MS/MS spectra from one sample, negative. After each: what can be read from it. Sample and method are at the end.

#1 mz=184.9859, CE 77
45.347	18
48.241	19
78.959	100	O3P-
96.970	83	H2O4P-
117.593	18
118.239	17
124.356	20
Call: [M-H]- of C3H7O7P; best candidate, uncertain: 3-phosphoglyceric acid, O=C(O)C(O)COP(=O)(O)O. Confidence 0.59. Eluted at 934 s.
Chance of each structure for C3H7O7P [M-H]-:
- 3-phosphoglyceric acid, O=C(O)C(O)COP(=O)(O)O (0.59)
- 2-phosphoglyceric acid, O=C(O)C(CO)OP(=O)(O)O (0.22)
- phosphono 2,3-dihydroxypropanoate, O=C(OP(=O)(O)O)C(O)CO (0.03)
- other (0.16)

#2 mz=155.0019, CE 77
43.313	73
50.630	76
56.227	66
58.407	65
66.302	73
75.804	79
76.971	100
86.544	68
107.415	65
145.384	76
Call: Best ion formula, uncertain: C3H7O5S-. A better scan would help confirm this. Much of the strong signal is not assigned to this ion. Eluted at 934 s.

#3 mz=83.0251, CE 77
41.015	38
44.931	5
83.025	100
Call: Composition C3H3N2O-; not identified further. A better scan would help confirm this. Confidence 0.98. Eluted at 934 s.
Chance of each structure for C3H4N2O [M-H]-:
- 1,3-Dihydroimidazol-2-one, O=c1[nH]cc[nH]1 (0.26)
- 4H-1,3-oxazol-5-imine, N=C1CN=CO1 (0.05)
- Cyanoacetamide, N#CCC(N)=O (0.04)
- other (0.65)

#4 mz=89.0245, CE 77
43.019	31	C2H3O-
59.014	9	C2H3O2-
76.827	7
83.747	7
89.025	100	C3H5O3- precursor
Call: Composition C3H5O3-; not identified further. Confidence 1.00. Eluted at 935 s.

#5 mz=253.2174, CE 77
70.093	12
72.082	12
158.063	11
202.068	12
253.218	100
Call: Composition C16H29O2-; not identified further. Eluted at 935 s.

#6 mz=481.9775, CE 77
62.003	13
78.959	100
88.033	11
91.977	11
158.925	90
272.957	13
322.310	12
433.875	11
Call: Likely Cytidine triphosphate, Nc1ccn(C2OC(COP(=O)(O)OP(=O)(O)OP(=O)(O)O)C(O)C2O)c(=O)n1 or a close isomer (C9H16N3O14P3, [M-H]-). Eluted at 935 s.

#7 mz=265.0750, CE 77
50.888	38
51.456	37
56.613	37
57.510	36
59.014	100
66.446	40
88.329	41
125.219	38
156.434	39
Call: Best ion formula, uncertain: C10H17O6S-. A better scan would help confirm this. Much of the strong signal is not assigned to this ion. Eluted at 936 s.

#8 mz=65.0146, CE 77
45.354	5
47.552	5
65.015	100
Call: Composition C3HN2-; not identified further. A better scan would help confirm this. Eluted at 937 s.

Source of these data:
MS platform: Thermo Orbitrap Exploris 240
Preparation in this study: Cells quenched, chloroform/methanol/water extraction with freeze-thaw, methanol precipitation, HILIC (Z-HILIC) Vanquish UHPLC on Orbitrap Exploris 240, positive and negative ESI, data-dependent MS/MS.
Run type: pooled QC
Sample metadata: material: Bacterial cells
Data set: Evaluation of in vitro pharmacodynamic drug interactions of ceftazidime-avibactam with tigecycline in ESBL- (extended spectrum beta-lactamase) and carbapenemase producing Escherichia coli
